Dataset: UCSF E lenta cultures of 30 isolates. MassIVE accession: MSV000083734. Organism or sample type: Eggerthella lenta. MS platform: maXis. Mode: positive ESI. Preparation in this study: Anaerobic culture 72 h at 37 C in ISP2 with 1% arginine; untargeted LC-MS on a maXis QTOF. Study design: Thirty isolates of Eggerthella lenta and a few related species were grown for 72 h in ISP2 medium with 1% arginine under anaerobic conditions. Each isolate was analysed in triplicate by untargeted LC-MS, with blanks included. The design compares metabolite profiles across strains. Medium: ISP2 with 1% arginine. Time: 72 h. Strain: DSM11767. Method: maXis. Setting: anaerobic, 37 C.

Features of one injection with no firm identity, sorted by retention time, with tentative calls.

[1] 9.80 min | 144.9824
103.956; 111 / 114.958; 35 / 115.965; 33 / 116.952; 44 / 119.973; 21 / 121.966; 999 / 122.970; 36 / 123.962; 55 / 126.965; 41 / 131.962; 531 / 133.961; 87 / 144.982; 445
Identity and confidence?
Likely inorganic or metal-containing ion.

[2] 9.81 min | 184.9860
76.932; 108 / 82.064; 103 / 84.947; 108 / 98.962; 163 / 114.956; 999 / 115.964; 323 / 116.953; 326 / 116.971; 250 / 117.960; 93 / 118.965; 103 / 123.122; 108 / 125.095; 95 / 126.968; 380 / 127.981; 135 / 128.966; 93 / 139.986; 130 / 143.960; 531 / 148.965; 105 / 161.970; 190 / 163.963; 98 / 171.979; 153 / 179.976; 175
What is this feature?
Likely inorganic or metal-containing ion.

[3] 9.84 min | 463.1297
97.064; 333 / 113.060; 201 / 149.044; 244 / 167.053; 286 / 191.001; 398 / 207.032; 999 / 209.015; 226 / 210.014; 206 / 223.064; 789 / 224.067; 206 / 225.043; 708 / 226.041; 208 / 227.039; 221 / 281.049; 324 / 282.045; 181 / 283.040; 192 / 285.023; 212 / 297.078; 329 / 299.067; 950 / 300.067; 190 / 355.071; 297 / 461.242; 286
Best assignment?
Low-mass fragments fit 113.060 C6H9O2+. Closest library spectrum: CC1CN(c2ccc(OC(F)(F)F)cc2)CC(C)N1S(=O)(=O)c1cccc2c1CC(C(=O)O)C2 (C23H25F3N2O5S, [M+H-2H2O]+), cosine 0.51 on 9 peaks; too weak to name it.

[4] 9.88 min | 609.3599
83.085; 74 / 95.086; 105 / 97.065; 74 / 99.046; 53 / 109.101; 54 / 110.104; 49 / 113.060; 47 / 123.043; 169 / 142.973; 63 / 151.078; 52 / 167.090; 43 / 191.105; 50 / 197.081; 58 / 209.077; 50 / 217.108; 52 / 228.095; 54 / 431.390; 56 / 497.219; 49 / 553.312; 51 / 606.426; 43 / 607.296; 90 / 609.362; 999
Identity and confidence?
Low-mass fragments fit 109.101 C8H13+, 95.086 C7H11+, 83.085 C6H11+.

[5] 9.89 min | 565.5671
97.066; 45 / 99.042; 31 / 109.099; 33 / 113.059; 54 <C6H9O2+> / 115.075; 42 <C6H11O2+> / 121.101; 27 / 123.044; 35 / 123.078; 27 / 125.070; 26 / 281.294; 294 <C18H37N2+> / 282.280; 950 <C18H36NO+> / 283.283; 177 / 299.308; 539 <C18H39N2O+> / 300.308; 92 / 309.327; 264 <C20H41N2+> / 310.312; 999 <C20H40NO+> / 311.314; 179 / 327.338; 427 <C20H43N2O+> / 328.340; 96 / 329.346; 26 / 563.318; 36 / 565.568; 978 <C36H73N2O2+ (precursor)>
Which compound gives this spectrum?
Likely N-[2-(hexadecanoylamino)ethyl]octadecanamide, CCCCCCCCCCCCCCCCCC(=O)NCCNC(=O)CCCCCCCCCCCCCCC or a close isomer (C36H72N2O2, [M+H]+).
Candidates for C36H72N2O2 [M+H]+, with the chance of each: N-[2-(hexadecanoylamino)ethyl]octadecanamide, CCCCCCCCCCCCCCCCCC(=O)NCCNC(=O)CCCCCCCCCCCCCCC (72%); not listed (28%)

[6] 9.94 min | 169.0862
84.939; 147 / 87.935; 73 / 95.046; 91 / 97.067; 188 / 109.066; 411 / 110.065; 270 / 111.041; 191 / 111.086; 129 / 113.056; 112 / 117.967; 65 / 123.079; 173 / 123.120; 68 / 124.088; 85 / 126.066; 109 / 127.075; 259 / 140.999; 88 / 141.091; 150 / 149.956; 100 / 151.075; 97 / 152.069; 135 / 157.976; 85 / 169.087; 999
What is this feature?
The ion is C9H13O3+.

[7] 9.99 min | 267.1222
79.054; 116 <C6H7+> / 85.030; 103 <C4H5O2+> / 86.060; 96 <C4H8NO+> / 99.078; 103 / 109.108; 135 / 111.116; 138 / 112.114; 161 / 119.036; 129 <C7H5NO+•> / 123.081; 353 / 133.103; 199 / 136.062; 999 <C5H6N5+> / 137.064; 170 / 147.078; 109 / 148.969; 112 / 150.091; 129 / 163.109; 100 / 168.146; 109 / 169.043; 129 / 188.971; 129 / 218.074; 103 / 251.158; 96 / 267.121; 129 <C10H15N6O3+ (precursor)>
What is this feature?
Best ion formula, uncertain: C10H15N6O3+. A better scan would help confirm this.

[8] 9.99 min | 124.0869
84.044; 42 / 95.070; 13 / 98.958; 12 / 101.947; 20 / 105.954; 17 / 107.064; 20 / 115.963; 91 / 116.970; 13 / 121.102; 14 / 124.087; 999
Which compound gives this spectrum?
The ion is C6H10N3+. A better scan would help confirm this.

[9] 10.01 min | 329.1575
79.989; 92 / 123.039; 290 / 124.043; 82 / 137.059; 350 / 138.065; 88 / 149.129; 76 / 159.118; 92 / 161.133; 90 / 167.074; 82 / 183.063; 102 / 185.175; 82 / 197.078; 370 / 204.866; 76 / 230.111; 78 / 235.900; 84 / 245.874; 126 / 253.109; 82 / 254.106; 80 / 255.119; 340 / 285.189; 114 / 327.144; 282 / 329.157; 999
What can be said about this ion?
Low-mass fragments fit 161.133 C12H17+, 159.118 C12H15+, 149.129 C6H17N2O2+.
